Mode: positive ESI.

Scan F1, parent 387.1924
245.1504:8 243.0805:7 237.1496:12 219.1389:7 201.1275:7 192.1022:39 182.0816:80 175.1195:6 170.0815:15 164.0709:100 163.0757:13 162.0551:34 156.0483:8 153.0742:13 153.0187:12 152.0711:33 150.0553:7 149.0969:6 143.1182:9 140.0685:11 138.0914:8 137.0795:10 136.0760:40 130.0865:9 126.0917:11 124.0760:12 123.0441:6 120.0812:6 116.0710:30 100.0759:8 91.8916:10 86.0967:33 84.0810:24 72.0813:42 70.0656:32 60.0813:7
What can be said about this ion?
Tentative composition C21H27N2O5+. A better scan would help confirm this. Estimated probability 0.81. Elutes at 2.1 min.
Candidates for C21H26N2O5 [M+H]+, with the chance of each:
Olodaterol, COc1ccc(CC(C)(C)NCC(O)c2cc(O)cc3c2OCC(=O)N3)cc1, p=0.14
something else, p=0.86

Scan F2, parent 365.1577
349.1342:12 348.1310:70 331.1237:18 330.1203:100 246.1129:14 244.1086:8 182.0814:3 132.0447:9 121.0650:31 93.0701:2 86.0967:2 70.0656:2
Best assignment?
Tentative composition C15H21N6O5+. Estimated probability 0.71. Elutes at 2.1 min.

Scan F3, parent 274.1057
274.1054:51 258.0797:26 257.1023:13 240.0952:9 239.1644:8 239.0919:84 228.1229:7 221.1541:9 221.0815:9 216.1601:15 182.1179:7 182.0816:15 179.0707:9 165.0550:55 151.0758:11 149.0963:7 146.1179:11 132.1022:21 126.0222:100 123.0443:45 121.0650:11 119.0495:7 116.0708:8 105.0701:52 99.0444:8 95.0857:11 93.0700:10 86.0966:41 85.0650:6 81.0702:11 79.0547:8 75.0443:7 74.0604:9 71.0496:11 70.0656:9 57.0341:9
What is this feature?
Ion C13H17NNaO4+, likely [M+Na]+ of C13H17NO4; structure open. Likely class: Carboxylic acids and derivatives. This ion alone may not settle the call. Estimated probability 0.91. Elutes at 2.1 min.

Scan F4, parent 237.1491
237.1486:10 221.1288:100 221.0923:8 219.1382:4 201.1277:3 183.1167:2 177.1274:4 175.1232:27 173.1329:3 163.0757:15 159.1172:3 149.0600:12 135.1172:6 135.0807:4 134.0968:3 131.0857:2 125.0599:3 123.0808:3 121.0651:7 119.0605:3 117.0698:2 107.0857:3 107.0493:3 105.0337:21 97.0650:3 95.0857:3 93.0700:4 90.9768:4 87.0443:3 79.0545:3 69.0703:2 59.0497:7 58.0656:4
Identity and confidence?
Ion C14H21O3+, likely [M+H]+ of C14H20O3; structure open. Much of the strong signal is not assigned to this ion. Elutes at 2.2 min.

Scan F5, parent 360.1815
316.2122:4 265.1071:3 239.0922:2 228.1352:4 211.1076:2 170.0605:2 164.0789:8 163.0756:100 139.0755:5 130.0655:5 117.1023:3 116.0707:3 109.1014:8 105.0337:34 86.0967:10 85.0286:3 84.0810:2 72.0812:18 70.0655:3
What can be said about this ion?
[M+NH4]+ of C20H22O5; best candidate, uncertain: Di(propylene glycol) dibenzoate, CC(COCC(C)OC(=O)c1ccccc1)OC(=O)c1ccccc1. Likely class: Benzene and substituted derivatives. Estimated probability 0.59. Elutes at 2.2 min.
Candidates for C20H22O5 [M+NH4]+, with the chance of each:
Di(propylene glycol) dibenzoate, CC(COCC(C)OC(=O)c1ccccc1)OC(=O)c1ccccc1, p=0.59
2-(2-benzoyloxypropoxy)propyl benzoate, CC(COC(=O)c1ccccc1)OCC(C)OC(=O)c1ccccc1, p=0.14
2-(1-benzoyloxypropan-2-yloxy)propyl benzoate, CC(COC(=O)c1ccccc1)OC(C)COC(=O)c1ccccc1, p=0.06
3-(3-benzoyloxypropoxy)propyl benzoate, O=C(OCCCOCCCOC(=O)c1ccccc1)c1ccccc1, p=0.04
something else, p=0.17

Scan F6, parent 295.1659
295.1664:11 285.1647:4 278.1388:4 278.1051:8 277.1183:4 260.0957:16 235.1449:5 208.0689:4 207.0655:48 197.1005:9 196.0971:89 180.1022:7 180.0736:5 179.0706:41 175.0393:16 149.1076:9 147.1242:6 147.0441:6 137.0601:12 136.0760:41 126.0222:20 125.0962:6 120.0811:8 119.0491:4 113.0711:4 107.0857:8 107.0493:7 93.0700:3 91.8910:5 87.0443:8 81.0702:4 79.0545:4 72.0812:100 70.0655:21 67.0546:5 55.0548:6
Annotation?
Tentatively COC(=O)C(Cc1ccc(O)cc1)NC(=O)C(N)C(C)C or a related isomer (C15H22N2O4, [M+H]+). Estimated probability 0.50. Elutes at 2.2 min.
Candidates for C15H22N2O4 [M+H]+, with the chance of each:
COC(=O)C(Cc1ccc(O)cc1)NC(=O)C(N)C(C)C, p=0.34
something else, p=0.66

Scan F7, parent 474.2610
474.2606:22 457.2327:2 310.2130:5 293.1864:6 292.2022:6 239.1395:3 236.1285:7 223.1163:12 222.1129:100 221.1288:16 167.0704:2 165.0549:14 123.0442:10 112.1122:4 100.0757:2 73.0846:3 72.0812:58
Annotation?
Assigned ions: 236.1285 C13H18NO3+, 222.1129 C12H16NO3+, 221.1288 C12H17N2O2+, 165.0549 C9H9O3+, 123.0442 C7H7O2+, 72.0812 C4H10N+. Likely Di-dihydrocaffeoyl spermidine, O=C(CCc1ccc(O)c(O)c1)NCCCCNCCCNC(=O)CCc1ccc(O)c(O)c1 (C25H35N3O6, [M+H]+). Likely class: Phenols. Estimated probability 0.79. Elutes at 2.2 min.
Candidates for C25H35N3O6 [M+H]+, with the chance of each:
Di-dihydrocaffeoyl spermidine, O=C(CCc1ccc(O)c(O)c1)NCCCCNCCCNC(=O)CCc1ccc(O)c(O)c1, p=0.79
NCCCCN(CCCNC(=O)CCc1ccc(O)c(O)c1)C(=O)CCc1ccc(O)c(O)c1, p=0.06
NCCCNCCCCN(C(=O)CCc1ccc(O)c(O)c1)C(=O)CCc1ccc(O)c(O)c1, p=0.03
NCCCN(CCCCNC(=O)CCc1ccc(O)c(O)c1)C(=O)CCc1ccc(O)c(O)c1, p=0.03
something else, p=0.09

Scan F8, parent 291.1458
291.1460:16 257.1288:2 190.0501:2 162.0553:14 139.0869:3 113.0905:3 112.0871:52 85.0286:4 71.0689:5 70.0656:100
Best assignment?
Tentative composition C14H19N4O3+. This spectrum alone may not be enough to confirm it. Estimated probability 0.56. Elutes at 2.2 min.
Candidates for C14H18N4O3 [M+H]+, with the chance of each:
N=C(N)NCC(O)CC(=O)NC(=O)C=Cc1ccccc1 (in silico), p=0.11
something else, p=0.89

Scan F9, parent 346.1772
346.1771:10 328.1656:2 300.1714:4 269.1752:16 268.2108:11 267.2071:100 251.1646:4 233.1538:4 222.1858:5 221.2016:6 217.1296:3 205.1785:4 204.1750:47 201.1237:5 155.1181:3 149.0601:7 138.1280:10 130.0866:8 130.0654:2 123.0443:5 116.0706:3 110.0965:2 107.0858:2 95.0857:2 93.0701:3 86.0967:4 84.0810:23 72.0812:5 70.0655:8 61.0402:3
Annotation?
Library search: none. No formula scored well. Small ions: 138.1280 C9H16N+, 130.0866 C6H12NO2+, 84.0810 C5H10N+, 72.0812 C4H10N+, 70.0655 C4H8N+. Possible markers: 84.0810 (lysine or pipecolate immonium). Elutes at 2.2 min.

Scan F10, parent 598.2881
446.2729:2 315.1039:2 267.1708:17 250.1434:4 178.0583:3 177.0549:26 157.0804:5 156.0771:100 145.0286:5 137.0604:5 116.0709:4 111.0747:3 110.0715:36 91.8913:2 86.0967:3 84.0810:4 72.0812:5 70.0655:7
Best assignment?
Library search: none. Tentative formulas, best first: C30H40N5O8+ (score 0.09, explains 88%). Small ions: 156.0771 C6H10N3O2+, 110.0715 C5H8N3+, 70.0655 C4H8N+. Possible markers: 110.0715 (histidine immonium). Elutes at 2.2 min.

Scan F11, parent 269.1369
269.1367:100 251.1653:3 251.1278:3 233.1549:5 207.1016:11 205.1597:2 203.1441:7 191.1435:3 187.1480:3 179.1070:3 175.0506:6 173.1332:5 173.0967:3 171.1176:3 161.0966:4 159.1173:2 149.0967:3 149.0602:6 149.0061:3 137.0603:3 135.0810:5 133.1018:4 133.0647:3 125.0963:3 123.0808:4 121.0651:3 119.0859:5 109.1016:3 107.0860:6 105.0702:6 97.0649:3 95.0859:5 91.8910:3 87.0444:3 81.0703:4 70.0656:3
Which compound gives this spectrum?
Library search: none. No formula scored well. Small ions: 135.0810 C9H11O+, 119.0859 C9H11+, 107.0860 C8H11+, 105.0702 C8H9+, 95.0859 C7H11+. Elutes at 2.3 min.

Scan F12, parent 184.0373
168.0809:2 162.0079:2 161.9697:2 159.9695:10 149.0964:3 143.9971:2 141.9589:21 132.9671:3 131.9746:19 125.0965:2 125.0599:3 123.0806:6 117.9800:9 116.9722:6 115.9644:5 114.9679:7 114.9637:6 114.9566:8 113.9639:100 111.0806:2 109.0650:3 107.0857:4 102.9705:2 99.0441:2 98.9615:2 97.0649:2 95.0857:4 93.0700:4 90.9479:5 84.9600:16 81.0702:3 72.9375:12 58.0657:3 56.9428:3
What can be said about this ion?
Reads as inorganic or metal-containing ion. Estimated probability 0.80. Elutes at 2.3 min.

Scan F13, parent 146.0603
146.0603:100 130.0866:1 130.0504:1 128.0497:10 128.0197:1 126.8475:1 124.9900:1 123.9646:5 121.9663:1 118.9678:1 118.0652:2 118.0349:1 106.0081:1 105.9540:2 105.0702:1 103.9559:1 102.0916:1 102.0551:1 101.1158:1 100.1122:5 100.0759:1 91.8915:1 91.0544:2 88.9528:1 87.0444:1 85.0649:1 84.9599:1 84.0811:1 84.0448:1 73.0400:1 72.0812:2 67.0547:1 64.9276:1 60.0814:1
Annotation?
Fragments: 128.0497 C9H6N+, 118.0652 C8H8N+. Composition C9H8NO+; not identified further. Elutes at 2.3 min.

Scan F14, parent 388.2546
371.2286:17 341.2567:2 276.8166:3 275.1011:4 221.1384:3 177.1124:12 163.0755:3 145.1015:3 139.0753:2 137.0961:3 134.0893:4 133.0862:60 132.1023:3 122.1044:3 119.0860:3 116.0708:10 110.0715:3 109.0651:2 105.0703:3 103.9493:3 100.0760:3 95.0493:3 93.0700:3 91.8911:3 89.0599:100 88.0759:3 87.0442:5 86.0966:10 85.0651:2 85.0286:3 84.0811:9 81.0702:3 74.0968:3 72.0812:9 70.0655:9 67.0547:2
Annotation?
Fragments: 133.0862 C6H13O3+, 89.0599 C4H9O2+. Likely Octaethylene glycol, OCCOCCOCCOCCOCCOCCOCCOCCO (C16H34O9, [M+NH4]+). Likely class: Organooxygen compounds. Estimated probability 0.87. Elutes at 2.3 min.
Candidates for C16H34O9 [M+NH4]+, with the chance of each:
Octaethylene glycol, OCCOCCOCCOCCOCCOCCOCCOCCO, p=0.87
something else, p=0.13

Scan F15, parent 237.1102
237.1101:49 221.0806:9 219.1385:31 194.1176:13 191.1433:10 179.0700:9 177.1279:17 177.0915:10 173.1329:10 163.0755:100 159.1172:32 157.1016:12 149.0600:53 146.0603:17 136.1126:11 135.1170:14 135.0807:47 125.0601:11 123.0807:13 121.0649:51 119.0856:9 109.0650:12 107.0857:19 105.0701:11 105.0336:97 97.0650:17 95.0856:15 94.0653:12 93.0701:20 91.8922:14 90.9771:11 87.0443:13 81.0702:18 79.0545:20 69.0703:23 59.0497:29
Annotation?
Ion C11H18NaO4+, likely [M+Na]+ of C11H18O4; structure open. This ion alone may not settle the call. Estimated probability 0.80. Elutes at 2.3 min.

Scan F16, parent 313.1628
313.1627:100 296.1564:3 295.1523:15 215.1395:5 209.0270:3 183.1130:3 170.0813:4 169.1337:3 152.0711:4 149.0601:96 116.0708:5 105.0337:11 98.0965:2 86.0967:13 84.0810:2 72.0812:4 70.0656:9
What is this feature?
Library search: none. No formula scored well. Mass differences fit H2O to 295.1523. Small ions: 116.0708 C5H10NO2+, 86.0967 C5H12N+, 70.0656 C4H8N+. Elutes at 2.3 min.

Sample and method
Species: Mus musculus
Instrument: Q Exactive
Preparation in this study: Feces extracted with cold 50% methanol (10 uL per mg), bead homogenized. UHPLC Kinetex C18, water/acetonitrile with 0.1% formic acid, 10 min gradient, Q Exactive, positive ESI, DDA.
Material: feces
Method: C18 positive mode DDA Q Exactive
Title: Maternal Infant Mouse Antibiotics
Repository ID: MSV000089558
